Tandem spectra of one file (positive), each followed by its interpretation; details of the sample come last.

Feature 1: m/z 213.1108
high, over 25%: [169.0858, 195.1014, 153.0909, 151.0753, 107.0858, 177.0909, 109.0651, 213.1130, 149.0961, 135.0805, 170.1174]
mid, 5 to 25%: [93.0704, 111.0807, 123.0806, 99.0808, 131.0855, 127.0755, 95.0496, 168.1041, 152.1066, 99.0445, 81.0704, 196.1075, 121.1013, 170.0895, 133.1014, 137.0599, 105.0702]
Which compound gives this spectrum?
Precursor loses H2O to 195.1014, 2 H2O to 177.0909, C2H4O2 to 153.0909, CH2O2 + H2O to 149.0961. Fragments with one fitting formula: 149.0961 C10H13O+, 135.0805 C9H11O+, 133.1014 C10H13+, 127.0755 C7H11O2+, 121.1013 C9H13+, 111.0807 C7H11O+, 109.0651 C7H9O+, 107.0858 C8H11+, 105.0702 C8H9+, 99.0808 C6H11O+, 99.0445 C5H7O2+, 95.0496 C6H7O+, 93.0704 C7H9+, 81.0704 C6H9+. No formula scored well. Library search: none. Elutes at 88 s.

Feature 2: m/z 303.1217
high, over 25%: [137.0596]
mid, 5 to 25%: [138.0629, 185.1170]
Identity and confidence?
Ion C17H19O5+, likely [M+H]+ of C17H18O5; structure open. A better scan would help confirm this. Elutes at 105 s.
Assigned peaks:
137.0596 = C8H9O2+

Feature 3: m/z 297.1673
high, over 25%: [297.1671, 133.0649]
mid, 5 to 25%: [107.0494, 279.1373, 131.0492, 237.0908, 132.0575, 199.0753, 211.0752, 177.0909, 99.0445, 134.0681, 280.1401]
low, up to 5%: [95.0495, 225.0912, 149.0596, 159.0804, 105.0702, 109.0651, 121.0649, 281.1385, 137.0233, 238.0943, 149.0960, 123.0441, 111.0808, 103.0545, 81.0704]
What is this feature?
Fragments with one fitting formula: 111.0808 C7H11O+, 105.0702 C8H9+, 103.0545 C8H7+, 99.0445 C5H7O2+, 95.0495 C6H7O+, 81.0704 C6H9+. No formula scored well. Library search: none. Elutes at 136 s.

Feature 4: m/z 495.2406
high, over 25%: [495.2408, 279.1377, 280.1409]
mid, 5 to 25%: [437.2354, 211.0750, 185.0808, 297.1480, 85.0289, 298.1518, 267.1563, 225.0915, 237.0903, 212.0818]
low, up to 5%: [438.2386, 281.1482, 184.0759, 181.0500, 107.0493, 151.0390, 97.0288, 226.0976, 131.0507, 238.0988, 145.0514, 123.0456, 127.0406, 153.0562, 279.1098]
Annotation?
Fragments with one fitting formula: 107.0493 C7H7O+, 97.0288 C5H5O2+, 85.0289 C4H5O2+. No formula scored well. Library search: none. Elutes at 140 s.

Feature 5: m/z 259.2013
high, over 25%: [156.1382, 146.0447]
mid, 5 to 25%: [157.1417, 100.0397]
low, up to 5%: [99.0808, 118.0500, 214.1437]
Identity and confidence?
Ion formula probably C13H27N2O3+. Elutes at 107 s.
Assigned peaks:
156.1382 = C9H18NO+
100.0397 = C4H6NO2+
99.0808 = C6H11O+
Structure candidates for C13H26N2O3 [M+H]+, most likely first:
2-[3-(hexanoylamino)propyl-dimethylazaniumyl]acetate, CCCCCC(=O)NCCC[N+](C)(C)CC(=O)[O-], p=44%
none of these, p=56%

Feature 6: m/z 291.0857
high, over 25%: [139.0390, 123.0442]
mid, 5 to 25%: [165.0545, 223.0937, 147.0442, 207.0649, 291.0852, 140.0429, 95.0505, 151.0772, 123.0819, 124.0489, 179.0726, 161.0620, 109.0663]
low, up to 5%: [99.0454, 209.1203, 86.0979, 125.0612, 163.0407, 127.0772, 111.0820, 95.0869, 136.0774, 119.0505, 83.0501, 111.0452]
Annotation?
[M+H]+ of C15H14O6; best candidate, uncertain: epicatechin, Oc1cc(O)c2c(c1)OC(c1ccc(O)c(O)c1)C(O)C2. A better scan would help confirm this. Elutes at 94 s.
Assigned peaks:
291.0852 = precursor
207.0649 = C11H11O4+
165.0545 = C9H9O3+
147.0442 = C9H7O2+
139.0390 = C7H7O3+
123.0442 = C7H7O2+
Structure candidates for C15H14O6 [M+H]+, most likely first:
epicatechin, Oc1cc(O)c2c(c1)OC(c1ccc(O)c(O)c1)C(O)C2, p=56%
Oc1cc(O)c(CC2OC2c2ccc(O)c(O)c2)c(O)c1, p=3%
2-(2,3-dihydroxyphenyl)-3,4-dihydro-2H-chromene-3,5,7-triol, Oc1cc(O)c2c(c1)OC(c1cccc(O)c1O)C(O)C2, p=3%
none of these, p=38%

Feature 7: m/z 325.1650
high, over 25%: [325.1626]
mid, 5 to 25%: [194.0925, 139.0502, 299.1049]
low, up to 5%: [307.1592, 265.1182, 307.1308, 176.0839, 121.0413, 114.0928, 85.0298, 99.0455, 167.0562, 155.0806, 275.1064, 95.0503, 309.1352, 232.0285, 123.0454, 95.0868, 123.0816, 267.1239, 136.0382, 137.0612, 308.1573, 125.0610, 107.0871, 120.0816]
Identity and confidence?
Fragments with one fitting formula: 139.0502 C6H7N2O2+. No formula scored well. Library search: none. Elutes at 68 s.

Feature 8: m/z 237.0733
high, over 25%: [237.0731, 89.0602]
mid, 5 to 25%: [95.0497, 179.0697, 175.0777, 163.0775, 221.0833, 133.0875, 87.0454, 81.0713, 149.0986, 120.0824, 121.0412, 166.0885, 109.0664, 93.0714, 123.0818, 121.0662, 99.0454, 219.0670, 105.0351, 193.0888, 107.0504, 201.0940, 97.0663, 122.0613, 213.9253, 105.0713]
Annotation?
Fragments with one fitting formula: 95.0497 C6H7O+, 89.0602 C4H9O2+. No formula scored well. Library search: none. Elutes at 80 s.

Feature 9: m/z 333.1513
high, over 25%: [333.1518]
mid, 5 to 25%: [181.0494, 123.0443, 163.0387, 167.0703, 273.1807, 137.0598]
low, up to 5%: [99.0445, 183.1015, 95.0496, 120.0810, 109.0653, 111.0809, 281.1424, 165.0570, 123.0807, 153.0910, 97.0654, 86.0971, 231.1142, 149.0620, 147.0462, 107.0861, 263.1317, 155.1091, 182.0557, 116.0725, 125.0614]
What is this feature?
Fragments with one fitting formula: 123.0443 C7H7O2+, 120.0810 C8H10N+, 111.0809 C7H11O+, 109.0653 C7H9O+, 107.0861 C8H11+, 99.0445 C5H7O2+, 97.0654 C6H9O+, 95.0496 C6H7O+, 86.0971 C5H12N+. No formula scored well. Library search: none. Elutes at 125 s.

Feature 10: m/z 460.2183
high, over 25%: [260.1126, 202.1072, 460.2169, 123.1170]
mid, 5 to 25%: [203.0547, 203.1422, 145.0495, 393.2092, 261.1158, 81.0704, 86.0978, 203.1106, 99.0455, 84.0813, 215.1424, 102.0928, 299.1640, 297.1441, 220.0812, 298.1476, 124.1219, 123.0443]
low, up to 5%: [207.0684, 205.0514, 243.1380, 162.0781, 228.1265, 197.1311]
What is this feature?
Fragments with one fitting formula: 123.1170 C9H15+, 123.0443 C7H7O2+, 84.0813 C5H10N+, 81.0704 C6H9+. No formula scored well. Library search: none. Elutes at 120 s.

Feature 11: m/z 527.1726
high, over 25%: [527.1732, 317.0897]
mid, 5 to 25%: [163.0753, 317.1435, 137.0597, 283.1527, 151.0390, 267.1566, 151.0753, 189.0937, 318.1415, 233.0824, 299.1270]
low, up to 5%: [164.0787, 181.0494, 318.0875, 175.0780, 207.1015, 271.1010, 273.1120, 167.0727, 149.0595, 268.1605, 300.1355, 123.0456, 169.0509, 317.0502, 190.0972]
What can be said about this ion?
Ion formula probably C24H31O13+. A better scan would help confirm this. Elutes at 137 s.

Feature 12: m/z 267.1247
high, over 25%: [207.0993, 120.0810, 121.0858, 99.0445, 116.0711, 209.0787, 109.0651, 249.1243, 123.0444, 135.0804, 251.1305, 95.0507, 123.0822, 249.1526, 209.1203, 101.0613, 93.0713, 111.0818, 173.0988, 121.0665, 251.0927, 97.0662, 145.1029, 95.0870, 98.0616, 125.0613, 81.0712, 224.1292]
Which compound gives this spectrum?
Precursor loses C6H10O4 to 121.0665. Fragments with one fitting formula: 135.0804 C9H11O+, 123.0444 C7H7O2+, 121.0858 C5H13O3+, 120.0810 C8H10N+, 109.0651 C7H9O+, 99.0445 C5H7O2+. No formula scored well. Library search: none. Elutes at 91 s.

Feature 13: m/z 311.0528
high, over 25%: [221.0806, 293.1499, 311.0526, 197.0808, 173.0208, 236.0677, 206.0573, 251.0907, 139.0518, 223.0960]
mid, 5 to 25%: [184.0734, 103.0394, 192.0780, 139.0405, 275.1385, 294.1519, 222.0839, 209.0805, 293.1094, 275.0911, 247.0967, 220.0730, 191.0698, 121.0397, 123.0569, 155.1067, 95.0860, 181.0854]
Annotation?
Composition C15H12NaO6+; not identified further. Another ion of the same compound would help confirm this. Elutes at 107 s.

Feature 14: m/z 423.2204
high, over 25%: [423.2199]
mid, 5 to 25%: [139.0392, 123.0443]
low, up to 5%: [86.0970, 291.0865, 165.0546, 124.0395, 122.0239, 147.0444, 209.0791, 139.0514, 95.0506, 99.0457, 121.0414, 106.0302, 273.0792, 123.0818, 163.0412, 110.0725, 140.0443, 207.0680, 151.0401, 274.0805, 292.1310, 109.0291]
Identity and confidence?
Fragments with one fitting formula: 139.0392 C7H7O3+, 124.0395 C6H6NO2+, 123.0443 C7H7O2+, 109.0291 C6H5O2+, 86.0970 C5H12N+. No formula scored well. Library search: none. Elutes at 118 s.

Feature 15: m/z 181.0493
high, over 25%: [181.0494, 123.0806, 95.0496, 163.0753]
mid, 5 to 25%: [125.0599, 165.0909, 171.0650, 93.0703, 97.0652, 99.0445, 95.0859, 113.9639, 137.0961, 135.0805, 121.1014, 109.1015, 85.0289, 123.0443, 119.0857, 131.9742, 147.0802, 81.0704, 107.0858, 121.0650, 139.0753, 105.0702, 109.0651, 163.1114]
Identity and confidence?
Composition C9H9O4+; not identified further. Elutes at 109 s.

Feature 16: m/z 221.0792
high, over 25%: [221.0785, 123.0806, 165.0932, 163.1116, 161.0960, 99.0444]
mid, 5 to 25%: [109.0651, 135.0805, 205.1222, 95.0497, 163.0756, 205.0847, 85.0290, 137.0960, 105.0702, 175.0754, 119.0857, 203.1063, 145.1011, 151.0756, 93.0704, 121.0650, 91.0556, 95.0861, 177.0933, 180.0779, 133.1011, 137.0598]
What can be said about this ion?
Ion C10H14NaO4+, likely [M+Na]+ of C10H14O4; structure open. Elutes at 118 s.
Assigned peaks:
221.0785 = precursor
180.0779 = C10H12O3+•
163.0756 = C10H11O2+
151.0756 = C9H11O2+
137.0960 = C9H13O+
137.0598 = C8H9O2+
135.0805 = C9H11O+
121.0650 = C8H9O+
119.0857 = C9H11+
109.0651 = C7H9O+
105.0702 = C8H9+
99.0444 = C5H7O2+
95.0861 = C7H11+
95.0497 = C6H7O+
93.0704 = C7H9+
85.0290 = C4H5O2+
Structure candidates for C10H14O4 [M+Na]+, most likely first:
Guaifenesin, COc1ccccc1OCC(O)CO, p=8%
Stagonolide d, CC1OC(=O)CCC(O)C=CC2OC12, p=5%
none of these, p=87%

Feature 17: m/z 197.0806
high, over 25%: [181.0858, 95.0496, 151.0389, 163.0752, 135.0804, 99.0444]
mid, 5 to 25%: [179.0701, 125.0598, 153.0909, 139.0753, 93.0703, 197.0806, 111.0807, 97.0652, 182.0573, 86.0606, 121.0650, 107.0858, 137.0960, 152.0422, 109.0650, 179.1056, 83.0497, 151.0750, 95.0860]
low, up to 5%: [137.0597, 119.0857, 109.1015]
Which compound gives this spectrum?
Composition C10H13O4+; not identified further. Elutes at 116 s.
Assigned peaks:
197.0806 = precursor
182.0573 = C9H10O4+•
179.0701 = C10H11O3+
153.0909 = C9H13O2+
151.0750 = C9H11O2+
151.0389 = C8H7O3+
139.0753 = C8H11O2+
137.0597 = C8H9O2+
135.0804 = C9H11O+
125.0598 = C7H9O2+
121.0650 = C8H9O+
119.0857 = C9H11+
111.0807 = C7H11O+
109.1015 = C8H13+
109.0650 = C7H9O+
107.0858 = C8H11+
99.0444 = C5H7O2+
97.0652 = C6H9O+
95.0860 = C7H11+
95.0496 = C6H7O+
93.0703 = C7H9+
83.0497 = C5H7O+

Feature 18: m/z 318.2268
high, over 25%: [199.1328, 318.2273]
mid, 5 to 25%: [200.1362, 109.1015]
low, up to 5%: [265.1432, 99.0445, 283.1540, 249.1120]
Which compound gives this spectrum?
Fragments with one fitting formula: 109.1015 C8H13+. Candidate ion formulas, none certain: C16H32NO5+, score 0.35. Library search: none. Elutes at 142 s.

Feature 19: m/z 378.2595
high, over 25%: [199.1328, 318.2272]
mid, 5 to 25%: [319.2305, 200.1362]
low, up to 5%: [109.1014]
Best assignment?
Candidate ion formulas, none certain: C17H36N3O6+, score 0.21. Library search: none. Elutes at 110 s.

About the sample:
Source: Homo sapiens
Acquired on: Q Exactive
Material: skin swab
Title: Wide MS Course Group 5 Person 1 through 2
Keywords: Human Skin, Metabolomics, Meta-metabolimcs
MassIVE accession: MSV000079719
